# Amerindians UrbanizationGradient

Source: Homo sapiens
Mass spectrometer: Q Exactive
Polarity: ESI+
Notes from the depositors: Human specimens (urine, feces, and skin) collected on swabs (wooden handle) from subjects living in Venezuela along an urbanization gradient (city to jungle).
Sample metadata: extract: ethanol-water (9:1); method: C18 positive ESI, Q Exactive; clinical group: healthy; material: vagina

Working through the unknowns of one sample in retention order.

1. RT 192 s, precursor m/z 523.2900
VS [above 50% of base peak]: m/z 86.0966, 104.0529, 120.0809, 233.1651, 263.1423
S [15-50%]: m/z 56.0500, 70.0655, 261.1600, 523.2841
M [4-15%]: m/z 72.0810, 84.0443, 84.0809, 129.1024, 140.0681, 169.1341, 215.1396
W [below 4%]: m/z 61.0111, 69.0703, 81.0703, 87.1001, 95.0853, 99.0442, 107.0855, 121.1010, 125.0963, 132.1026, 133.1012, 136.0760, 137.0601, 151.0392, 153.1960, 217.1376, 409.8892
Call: Best ion formula, uncertain: C29H39N4O5+. Confidence 0.65.
Annotated peaks: 56.0500: C3H6N+ | 70.0655: C4H8N+ | 72.0810: C4H10N+ | 84.0443: C4H6NO+ | 84.0809: C5H10N+ | 86.0966: C5H12N+ | 120.0809: C8H10N+ | 129.1024: C6H13N2O+ | 169.1341: C9H17N2O+ | 215.1396: C10H19N2O3+ | 233.1651: C14H21N2O+ | 261.1600: C15H21N2O2+ | 263.1423: C19H19O+

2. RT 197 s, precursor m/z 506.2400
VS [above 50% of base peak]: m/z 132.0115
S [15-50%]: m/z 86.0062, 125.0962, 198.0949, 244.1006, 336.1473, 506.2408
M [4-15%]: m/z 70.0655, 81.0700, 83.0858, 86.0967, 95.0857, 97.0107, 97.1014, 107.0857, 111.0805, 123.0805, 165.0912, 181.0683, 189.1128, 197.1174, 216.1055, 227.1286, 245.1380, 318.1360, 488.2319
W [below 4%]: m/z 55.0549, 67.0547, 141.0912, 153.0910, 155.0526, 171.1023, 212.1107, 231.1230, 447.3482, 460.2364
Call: Best ion formula, uncertain: C26H36NO9+. A better scan would help confirm this.

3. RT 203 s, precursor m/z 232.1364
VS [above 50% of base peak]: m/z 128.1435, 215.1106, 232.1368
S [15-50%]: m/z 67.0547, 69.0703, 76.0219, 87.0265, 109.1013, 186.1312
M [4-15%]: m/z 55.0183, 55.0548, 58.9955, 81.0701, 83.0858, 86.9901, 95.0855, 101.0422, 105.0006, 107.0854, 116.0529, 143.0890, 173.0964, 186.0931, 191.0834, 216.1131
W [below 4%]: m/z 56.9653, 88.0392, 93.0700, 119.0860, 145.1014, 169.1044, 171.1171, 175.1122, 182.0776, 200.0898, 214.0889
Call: [M+H]+ of C11H21NO2S; best candidate, uncertain: 2-heptyl-1,3-thiazolidine-4-carboxylic acid, CCCCCCCC1NC(C(=O)O)CS1. Likely class: Carboxylic acids and derivatives. Confidence 0.70.
Candidates for C11H21NO2S [M+H]+, with the chance of each: 2-heptyl-1,3-thiazolidine-4-carboxylic acid, CCCCCCCC1NC(C(=O)O)CS1 0.70 | 2-heptan-3-yl-1,3-thiazolidine-4-carboxylic acid, CCCCC(CC)C1NC(C(=O)O)CS1 0.03 | something else 0.27
Annotated peaks: 55.0183: C3H3O+ | 55.0548: C4H7+ | 58.9955: C2H3S+ | 67.0547: C5H7+ | 69.0703: C5H9+ | 76.0219: C2H6NS+ | 81.0701: C6H9+ | 83.0858: C6H11+ | 86.9901: C3H3OS+ | 87.0265: C4H7S+ | 95.0855: C7H11+ | 101.0422: C5H9S+ | 105.0006: C3H5O2S+ | 107.0854: C8H11+ | 109.1013: C8H13+ | 116.0529: C5H10NS+ | 128.1435: C8H18N+ | 143.0890: C8H15S+ | 169.1044: C10H17S+ | 186.1312: C10H20NS+ | 215.1106: C11H19O2S+ | 232.1368: precursor

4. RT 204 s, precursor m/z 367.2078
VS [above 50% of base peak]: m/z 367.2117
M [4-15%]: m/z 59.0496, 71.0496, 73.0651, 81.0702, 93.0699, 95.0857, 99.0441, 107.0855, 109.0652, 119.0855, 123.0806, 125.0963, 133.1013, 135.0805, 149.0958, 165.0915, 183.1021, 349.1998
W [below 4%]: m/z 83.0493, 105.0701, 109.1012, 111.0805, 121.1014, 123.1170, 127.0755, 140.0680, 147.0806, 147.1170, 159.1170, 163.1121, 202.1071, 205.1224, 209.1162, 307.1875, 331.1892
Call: Best ion formula, uncertain: C18H32NaO6+. A better scan would help confirm this. Confidence 0.62.
Annotated peaks: 59.0496: C3H7O+ | 71.0496: C4H7O+ | 73.0651: C4H9O+ | 81.0702: C6H9+ | 83.0493: C5H7O+ | 93.0699: C7H9+ | 95.0857: C7H11+ | 99.0441: C5H7O2+ | 105.0701: C8H9+ | 107.0855: C8H11+ | 109.0652: C7H9O+ | 109.1012: C8H13+ | 111.0805: C7H11O+ | 119.0855: C9H11+ | 123.0806: C8H11O+ | 123.1170: C9H15+ | 125.0963: C8H13O+ | 127.0755: C7H11O2+ | 135.0805: C9H11O+ | 147.0806: C10H11O+ | 147.1170: C11H15+ | 149.0958: C10H13O+ | 159.1170: C12H15+ | 163.1121: C11H15O+ | 165.0915: C10H13O2+ | 183.1021: C10H15O3+ | 307.1875: C16H28NaO4+ | 349.1998: C18H30NaO5+ | 367.2117: precursor

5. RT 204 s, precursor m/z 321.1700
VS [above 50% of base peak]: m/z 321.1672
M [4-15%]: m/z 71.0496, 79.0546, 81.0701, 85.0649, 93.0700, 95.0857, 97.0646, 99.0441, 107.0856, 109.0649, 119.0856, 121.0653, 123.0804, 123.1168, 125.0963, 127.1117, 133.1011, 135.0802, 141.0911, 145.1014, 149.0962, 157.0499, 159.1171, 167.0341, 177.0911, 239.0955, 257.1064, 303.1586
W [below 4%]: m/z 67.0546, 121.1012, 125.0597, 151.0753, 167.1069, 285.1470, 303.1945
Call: Precursor loses H2O to 303.1586, C6H10O5 to 159.1171. Low-mass fragments fit 159.1171 C12H15+, 145.1014 C11H13+, 123.1168 C9H15+, 121.0653 C8H9O+, 119.0856 C9H11+, 107.0856 C8H11+, 95.0857 C7H11+, 93.0700 C7H9+, 81.0701 C6H9+, 79.0546 C6H7+, 71.0496 C4H7O+, 67.0546 C5H7+. No formula scored well. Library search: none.

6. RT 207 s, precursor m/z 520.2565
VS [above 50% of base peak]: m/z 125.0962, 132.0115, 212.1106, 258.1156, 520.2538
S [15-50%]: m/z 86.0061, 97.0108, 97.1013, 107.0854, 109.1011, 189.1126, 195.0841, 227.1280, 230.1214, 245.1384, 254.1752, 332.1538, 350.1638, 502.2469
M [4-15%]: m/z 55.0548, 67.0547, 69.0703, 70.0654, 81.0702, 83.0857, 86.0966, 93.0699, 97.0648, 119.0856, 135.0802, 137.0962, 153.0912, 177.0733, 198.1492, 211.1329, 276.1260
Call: Precursor loses H2O to 502.2469. Low-mass fragments fit 119.0856 C9H11+, 109.1011 C8H13+, 107.0854 C8H11+, 97.1013 C7H13+, 93.0699 C7H9+, 86.0966 C5H12N+, 83.0857 C6H11+, 81.0702 C6H9+, 70.0654 C4H8N+, 69.0703 C5H9+, 67.0547 C5H7+, 55.0548 C4H7+. Candidate ion formulas, none certain: C24H42NO9S+ (score 0.40, explains 100%). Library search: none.

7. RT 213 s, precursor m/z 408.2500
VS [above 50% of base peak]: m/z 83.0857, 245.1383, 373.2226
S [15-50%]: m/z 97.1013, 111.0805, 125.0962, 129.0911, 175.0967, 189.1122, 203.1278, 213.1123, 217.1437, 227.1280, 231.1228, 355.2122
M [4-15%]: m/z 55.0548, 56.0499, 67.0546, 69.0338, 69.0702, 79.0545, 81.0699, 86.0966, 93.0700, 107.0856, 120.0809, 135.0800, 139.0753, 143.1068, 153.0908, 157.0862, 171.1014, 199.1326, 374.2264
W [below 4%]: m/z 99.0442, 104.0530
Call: Low-mass fragments fit 120.0809 C8H10N+, 107.0856 C8H11+, 97.1013 C7H13+, 93.0700 C7H9+, 86.0966 C5H12N+, 83.0857 C6H11+, 79.0545 C6H7+, 69.0702 C5H9+, 67.0546 C5H7+, 55.0548 C4H7+. No formula scored well. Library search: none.

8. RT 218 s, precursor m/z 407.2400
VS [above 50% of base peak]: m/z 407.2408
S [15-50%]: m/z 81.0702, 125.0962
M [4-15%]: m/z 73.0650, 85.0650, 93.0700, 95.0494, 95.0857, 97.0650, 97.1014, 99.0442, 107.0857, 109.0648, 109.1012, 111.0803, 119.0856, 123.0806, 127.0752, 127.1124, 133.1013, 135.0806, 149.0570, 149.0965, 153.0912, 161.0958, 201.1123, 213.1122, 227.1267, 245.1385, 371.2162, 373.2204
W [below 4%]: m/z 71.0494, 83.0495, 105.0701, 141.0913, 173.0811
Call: Low-mass fragments fit 149.0965 C10H13O+, 141.0913 C8H13O2+, 127.1124 C8H15O+, 119.0856 C9H11+, 109.1012 C8H13+, 107.0857 C8H11+, 105.0701 C8H9+, 97.1014 C7H13+, 95.0857 C7H11+, 93.0700 C7H9+, 83.0495 C5H7O+, 81.0702 C6H9+, 71.0494 C4H7O+. Candidate ion formulas, none certain: C18H35N2O8+ (score 0.15, explains 100%). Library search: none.
